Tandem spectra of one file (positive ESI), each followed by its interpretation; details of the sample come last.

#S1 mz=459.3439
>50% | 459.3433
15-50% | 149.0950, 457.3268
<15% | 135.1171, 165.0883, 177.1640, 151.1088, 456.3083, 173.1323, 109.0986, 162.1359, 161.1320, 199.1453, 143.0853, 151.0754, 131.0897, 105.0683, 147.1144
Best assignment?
Ion formula probably C29H47O4+. A better scan would help confirm this. Elutes at 362 s.

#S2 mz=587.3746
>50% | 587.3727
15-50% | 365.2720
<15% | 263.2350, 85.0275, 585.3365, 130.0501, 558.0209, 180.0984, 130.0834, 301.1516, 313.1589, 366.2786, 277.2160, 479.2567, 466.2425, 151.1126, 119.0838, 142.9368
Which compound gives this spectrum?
By mass alone: 130.0501 C5H8NO3+, 85.0275 C4H5O2+. Elutes at 365 s.

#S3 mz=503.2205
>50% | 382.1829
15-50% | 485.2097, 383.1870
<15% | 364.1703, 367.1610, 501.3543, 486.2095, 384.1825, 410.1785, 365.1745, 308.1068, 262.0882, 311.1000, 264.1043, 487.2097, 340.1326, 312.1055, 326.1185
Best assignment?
Tentative formulas, best first: C26H35N2O6S+ (score 0.29, explains 81%). Mass differences fit H2O to 485.2097. Elutes at 371 s.

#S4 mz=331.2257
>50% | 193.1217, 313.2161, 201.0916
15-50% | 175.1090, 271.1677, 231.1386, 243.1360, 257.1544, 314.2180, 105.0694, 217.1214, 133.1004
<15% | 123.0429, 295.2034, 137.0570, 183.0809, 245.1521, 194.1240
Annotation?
Tentatively 11-Hydroxy-THC, CCCCCc1cc(O)c2c(c1)OC(C)(C)C1CCC(CO)=CC21 or a related isomer (C21H30O3, [M+H]+). (p = 0.68). Elutes at 386 s.
Structure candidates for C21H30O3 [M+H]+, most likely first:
  11-Hydroxy-THC, CCCCCc1cc(O)c2c(c1)OC(C)(C)C1CCC(CO)=CC21, p=0.37
  7-Hydroxycannabidiol, C=C(C)C1CCC(CO)=CC1c1c(O)cc(CCCCC)cc1O, p=0.18
  8-Hydroxy-delta-9-THC, CCCCCc1cc(O)c2c(c1)OC(C)(C)C1CC(O)C(C)=CC21, p=0.11
  6beta-hydroxycannabidiol, C=C(C)C1CC(O)C(C)=CC1c1c(O)cc(CCCCC)cc1O, p=0.09
  CCCCCc1cc(O)c2c(c1)OC(C)(C)C1CC=C(C)C(O)C21, p=0.04
  something else, p=0.21

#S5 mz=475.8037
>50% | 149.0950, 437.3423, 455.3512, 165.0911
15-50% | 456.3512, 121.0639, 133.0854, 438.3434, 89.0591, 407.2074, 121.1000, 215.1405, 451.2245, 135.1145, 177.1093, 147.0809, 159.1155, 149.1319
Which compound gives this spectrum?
By mass alone: 165.0911 C10H13O2+, 159.1155 C12H15+, 149.1319 C11H17+, 133.0854 C6H13O3+, 121.1000 C9H13+, 89.0591 C4H9O2+. Possible markers: 133.0854 (polyethylene glycol unit), 89.0591 (polyethylene glycol unit). Elutes at 393 s.

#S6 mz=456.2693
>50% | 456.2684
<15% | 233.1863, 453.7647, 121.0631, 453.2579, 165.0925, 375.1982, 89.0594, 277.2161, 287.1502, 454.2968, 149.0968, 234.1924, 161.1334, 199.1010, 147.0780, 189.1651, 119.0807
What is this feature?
By mass alone: 119.0807 C4H11N2O2+, 89.0594 C4H9O2+. Possible markers: 89.0594 (polyethylene glycol unit). Elutes at 393 s.

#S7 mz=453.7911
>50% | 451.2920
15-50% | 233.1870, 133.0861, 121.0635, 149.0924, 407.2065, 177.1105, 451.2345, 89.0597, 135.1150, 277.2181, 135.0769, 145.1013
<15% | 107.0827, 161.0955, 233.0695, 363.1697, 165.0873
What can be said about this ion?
By mass alone: 145.1013 C11H13+, 133.0861 C6H13O3+, 89.0597 C4H9O2+. Possible markers: 133.0861 (polyethylene glycol unit), 89.0597 (polyethylene glycol unit). Elutes at 393 s.

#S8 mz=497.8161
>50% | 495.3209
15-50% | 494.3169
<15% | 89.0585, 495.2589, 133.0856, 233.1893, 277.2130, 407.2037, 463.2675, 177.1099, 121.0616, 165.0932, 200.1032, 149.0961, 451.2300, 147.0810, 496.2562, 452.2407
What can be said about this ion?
By mass alone: 133.0856 C6H13O3+, 89.0585 C4H9O2+. Elutes at 394 s.

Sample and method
Species: Homo sapiens
Acquired on: maXis
Preparation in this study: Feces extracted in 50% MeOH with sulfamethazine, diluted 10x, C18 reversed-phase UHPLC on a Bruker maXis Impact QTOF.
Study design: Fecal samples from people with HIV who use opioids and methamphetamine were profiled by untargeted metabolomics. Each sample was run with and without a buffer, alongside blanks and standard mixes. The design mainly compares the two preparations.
Sample metadata: method: C18 RP-UHPLC, Bruker maXis Impact; treatment: no buffer; clinical group: HIV infection with opioid and methamphetamine addiction; material: feces; extract: 50% methanol
Data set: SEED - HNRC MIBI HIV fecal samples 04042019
